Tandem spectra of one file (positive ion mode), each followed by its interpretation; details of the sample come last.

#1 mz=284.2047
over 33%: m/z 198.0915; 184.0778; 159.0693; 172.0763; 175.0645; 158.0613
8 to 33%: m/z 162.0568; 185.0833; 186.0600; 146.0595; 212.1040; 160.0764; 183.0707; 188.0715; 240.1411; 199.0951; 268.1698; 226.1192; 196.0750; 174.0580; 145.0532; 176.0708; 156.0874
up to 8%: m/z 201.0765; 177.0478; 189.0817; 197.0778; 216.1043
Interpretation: Best ion formula, uncertain: C19H26NO+. This scan alone may not settle the call. Retention time: 4.4 min.
Assigned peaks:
  268.1698 = C18H22NO+
  240.1411 = C16H18NO+
  198.0915 = C13H12NO+
  184.0778 = C12H10NO+
  172.0763 = C11H10NO+
  160.0764 = C10H10NO+
  158.0613 = C10H8NO+
  146.0595 = C9H8NO+

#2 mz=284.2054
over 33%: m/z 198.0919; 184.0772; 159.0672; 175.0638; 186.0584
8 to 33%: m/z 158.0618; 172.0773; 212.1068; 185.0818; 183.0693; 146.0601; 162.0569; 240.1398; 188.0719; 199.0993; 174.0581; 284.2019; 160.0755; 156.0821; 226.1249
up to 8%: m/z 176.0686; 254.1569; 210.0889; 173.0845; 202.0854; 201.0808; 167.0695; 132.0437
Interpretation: Likely calcium adduct ion: CaC15H32O2+. This scan alone may not settle the call. Retention time: 4.5 min.

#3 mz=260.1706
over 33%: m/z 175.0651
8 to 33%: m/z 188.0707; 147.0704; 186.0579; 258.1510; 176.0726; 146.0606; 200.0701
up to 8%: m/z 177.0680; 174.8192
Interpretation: Likely calcium adduct ion: CaC15H26N+. This scan alone may not settle the call. Retention time: 4.5 min.

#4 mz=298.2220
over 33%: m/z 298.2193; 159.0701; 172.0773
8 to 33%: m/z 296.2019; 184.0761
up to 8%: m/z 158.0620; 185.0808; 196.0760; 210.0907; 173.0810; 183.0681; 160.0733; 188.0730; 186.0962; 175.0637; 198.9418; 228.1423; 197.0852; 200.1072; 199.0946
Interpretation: [M+H]+ of C20H27NO; a weak lead is CCCCCCCCC=CCc1cc(=O)c2ccccc2[nH]1 or something close to it. Retention time: 4.5 min.

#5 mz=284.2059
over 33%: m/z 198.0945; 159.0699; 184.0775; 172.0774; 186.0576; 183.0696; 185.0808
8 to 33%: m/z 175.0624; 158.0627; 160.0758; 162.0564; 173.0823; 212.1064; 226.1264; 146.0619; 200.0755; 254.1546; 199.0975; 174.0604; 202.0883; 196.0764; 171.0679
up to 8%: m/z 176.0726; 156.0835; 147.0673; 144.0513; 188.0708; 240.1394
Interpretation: Likely calcium adduct ion: CaC15H32O2+. This scan alone may not settle the call. Retention time: 4.5 min.

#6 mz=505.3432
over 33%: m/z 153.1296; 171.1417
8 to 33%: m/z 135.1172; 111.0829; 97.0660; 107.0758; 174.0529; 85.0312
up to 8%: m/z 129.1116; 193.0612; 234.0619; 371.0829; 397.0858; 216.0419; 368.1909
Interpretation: Best ion formula, uncertain: C26H49O9+. This scan alone may not settle the call. Much of the strong signal is not assigned to this ion. Retention time: 4.6 min.

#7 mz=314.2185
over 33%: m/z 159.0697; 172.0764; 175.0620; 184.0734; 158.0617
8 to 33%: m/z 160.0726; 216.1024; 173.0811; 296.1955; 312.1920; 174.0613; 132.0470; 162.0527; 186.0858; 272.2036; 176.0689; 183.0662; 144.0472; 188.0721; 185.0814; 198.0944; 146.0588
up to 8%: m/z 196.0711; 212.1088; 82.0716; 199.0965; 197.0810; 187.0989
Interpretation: Likely calcium adduct ion: CaC17H33NNa+. Retention time: 4.7 min.

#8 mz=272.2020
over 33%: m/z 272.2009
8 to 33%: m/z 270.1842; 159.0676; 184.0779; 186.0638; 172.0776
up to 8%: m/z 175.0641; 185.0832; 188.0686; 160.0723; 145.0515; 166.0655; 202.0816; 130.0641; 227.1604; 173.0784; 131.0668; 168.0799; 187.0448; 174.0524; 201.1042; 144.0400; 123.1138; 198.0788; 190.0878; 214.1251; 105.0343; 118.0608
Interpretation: Best ion formula, uncertain: C18H26NO+. Retention time: 4.7 min.

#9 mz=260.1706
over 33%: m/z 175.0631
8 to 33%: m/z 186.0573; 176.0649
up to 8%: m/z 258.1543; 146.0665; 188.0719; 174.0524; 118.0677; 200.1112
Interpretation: Likely calcium adduct ion: CaC15H26N+. This scan alone may not settle the call. Retention time: 4.7 min.

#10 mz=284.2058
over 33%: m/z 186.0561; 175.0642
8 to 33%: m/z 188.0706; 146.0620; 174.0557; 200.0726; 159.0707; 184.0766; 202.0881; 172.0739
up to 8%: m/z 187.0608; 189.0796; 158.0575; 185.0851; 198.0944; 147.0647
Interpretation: Likely calcium adduct ion: CaC15H32O2+. This scan alone may not settle the call. Retention time: 4.7 min.

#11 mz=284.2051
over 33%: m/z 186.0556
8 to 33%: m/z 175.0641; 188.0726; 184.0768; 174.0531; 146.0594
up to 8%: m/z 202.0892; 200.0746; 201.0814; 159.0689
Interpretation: Likely calcium adduct ion: CaC13H30N3O+. Retention time: 4.7 min.

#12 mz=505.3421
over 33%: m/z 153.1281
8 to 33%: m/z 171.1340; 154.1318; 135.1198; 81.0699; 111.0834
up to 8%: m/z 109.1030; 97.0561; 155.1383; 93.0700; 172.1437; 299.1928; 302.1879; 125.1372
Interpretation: Best ion formula, uncertain: C26H49O9+. This scan alone may not settle the call. Retention time: 4.7 min.
Assigned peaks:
  153.1281 = C10H17O+
  109.1030 = C8H13+
  93.0700 = C7H9+
  81.0699 = C6H9+
Chance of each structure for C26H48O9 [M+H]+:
  Rha-C10-C10, CCCCCCCC(CC(=O)O)OC(=O)CC(CCCCCCC)OC1OC(C)C(O)C(O)C1O, p=0.20
  CCCCCCCCCCCC(CC(=O)OC(CCC)CC(=O)O)OC1OC(C)C(O)C(O)C1O, p=0.03
  CCCCCCCCCCCC(CC(=O)O)OC(=O)CC(CCC)OC1OC(C)C(O)C(O)C1O, p=0.03
  other, p=0.74

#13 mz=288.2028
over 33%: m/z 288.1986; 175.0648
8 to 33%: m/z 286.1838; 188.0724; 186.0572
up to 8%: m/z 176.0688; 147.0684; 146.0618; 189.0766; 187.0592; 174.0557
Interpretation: Likely calcium adduct ion: CaC17H30N+. Retention time: 4.8 min.

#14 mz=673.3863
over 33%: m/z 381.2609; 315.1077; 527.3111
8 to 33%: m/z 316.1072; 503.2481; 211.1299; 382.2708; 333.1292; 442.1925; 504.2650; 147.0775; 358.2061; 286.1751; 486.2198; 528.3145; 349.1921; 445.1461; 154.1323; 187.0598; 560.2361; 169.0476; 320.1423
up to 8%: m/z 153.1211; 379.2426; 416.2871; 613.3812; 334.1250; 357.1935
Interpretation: Best ion formula, uncertain: C32H58NaO13+. This scan alone may not settle the call. Retention time: 4.8 min.
Assigned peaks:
  613.3812 = C29H57O13+
  527.3111 = C24H47O12+
  379.2426 = C20H36NaO5+
  357.1935 = C18H29O7+
  211.1299 = C10H20NaO3+
  147.0775 = C8H12NaO+
Chance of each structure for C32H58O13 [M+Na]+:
  Rha-Rha-C10-C10, CCCCCCCC(CC(=O)O)OC(=O)CC(CCCCCCC)OC1OC(C)C(O)C(O)C1OC1OC(C)C(O)C(O)C1O, p=0.24
  CCCCCCCC(CC(=O)O)OC(=O)CC(CCCCCCC)OC1(OC2OC(C)C(O)C(O)C2O)COC(C)C(O)C1O, p=0.08
  CCCCCCCC(CC(=O)O)OC(=O)CC(CCCCCCC)OC1OC(C)C(O)C(OC2OC(C)C(O)C(O)C2O)C1O, p=0.05
  CCCCCC(C)C(CC(=O)O)OC(=O)CC(OC1OC(C)C(O)C(O)C1OC1OC(C)C(O)C(O)C1O)C(C)CCCCC, p=0.04
  other, p=0.59

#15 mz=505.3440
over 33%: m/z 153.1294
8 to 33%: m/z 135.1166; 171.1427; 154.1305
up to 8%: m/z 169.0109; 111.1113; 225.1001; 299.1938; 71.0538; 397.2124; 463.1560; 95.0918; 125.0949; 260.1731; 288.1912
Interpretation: Likely Rha-C10-C10, CCCCCCCC(CC(=O)O)OC(=O)CC(CCCCCCC)OC1OC(C)C(O)C(O)C1O or a close isomer (C26H48O9, [M+H]+). Much of the strong signal is not assigned to this ion. Retention time: 4.8 min.

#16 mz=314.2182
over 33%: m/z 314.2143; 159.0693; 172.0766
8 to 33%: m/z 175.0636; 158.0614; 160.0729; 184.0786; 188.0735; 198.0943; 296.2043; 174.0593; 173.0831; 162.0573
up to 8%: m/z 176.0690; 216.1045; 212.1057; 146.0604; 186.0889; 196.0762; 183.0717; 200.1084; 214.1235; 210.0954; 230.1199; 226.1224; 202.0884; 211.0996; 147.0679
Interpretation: Likely calcium adduct ion: CaC17H33NNa+. Retention time: 4.8 min.

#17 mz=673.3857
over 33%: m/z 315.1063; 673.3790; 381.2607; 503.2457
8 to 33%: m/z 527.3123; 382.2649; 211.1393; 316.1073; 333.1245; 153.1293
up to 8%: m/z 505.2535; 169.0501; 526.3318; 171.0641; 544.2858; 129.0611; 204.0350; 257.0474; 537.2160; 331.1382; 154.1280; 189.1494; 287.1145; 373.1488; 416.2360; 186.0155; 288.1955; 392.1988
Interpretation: Best ion formula, uncertain: C32H58NaO13+. This scan alone may not settle the call. Retention time: 4.8 min.
Assigned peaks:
  673.3790 = C32H58NaO13+ (precursor)
  527.3123 = C24H47O12+
  287.1145 = C13H19O7+
  189.1494 = C10H21O3+
  169.0501 = C8H9O4+
Chance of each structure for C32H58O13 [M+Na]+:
  Rha-Rha-C10-C10, CCCCCCCC(CC(=O)O)OC(=O)CC(CCCCCCC)OC1OC(C)C(O)C(O)C1OC1OC(C)C(O)C(O)C1O, p=0.24
  CCCCCCCC(CC(=O)O)OC(=O)CC(CCCCCCC)OC1OC(C)C(O)C(OC2OC(C)C(O)C(O)C2O)C1O, p=0.06
  CCCCCC(C)C(CC(=O)O)OC(=O)CC(OC1OC(C)C(O)C(O)C1OC1OC(C)C(O)C(O)C1O)C(C)CCCCC, p=0.05
  other, p=0.65

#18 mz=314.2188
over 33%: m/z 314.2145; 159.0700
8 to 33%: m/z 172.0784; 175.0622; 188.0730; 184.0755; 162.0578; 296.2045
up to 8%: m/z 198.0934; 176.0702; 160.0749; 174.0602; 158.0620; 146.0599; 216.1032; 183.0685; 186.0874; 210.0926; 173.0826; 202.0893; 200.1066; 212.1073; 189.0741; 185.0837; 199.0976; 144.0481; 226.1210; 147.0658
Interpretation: Likely calcium adduct ion: CaC17H33NNa+. Retention time: 4.8 min.

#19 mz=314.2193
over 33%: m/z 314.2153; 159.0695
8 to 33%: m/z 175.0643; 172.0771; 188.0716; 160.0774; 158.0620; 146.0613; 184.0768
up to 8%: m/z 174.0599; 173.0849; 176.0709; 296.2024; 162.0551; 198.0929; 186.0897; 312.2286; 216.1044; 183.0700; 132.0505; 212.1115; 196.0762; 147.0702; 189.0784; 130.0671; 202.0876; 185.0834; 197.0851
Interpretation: Likely calcium adduct ion: CaC17H33NNa+. Retention time: 4.9 min.

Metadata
Species: Pseudomonas aeruginosa
Instrument: microTOF LC
Study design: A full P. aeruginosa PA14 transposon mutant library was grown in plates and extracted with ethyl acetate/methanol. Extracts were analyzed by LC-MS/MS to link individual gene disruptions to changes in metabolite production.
Strain: PA14
Genotype: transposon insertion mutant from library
Extract: ethyl acetate/methanol
Project: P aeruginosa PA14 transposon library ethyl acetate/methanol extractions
Tags: proteomics
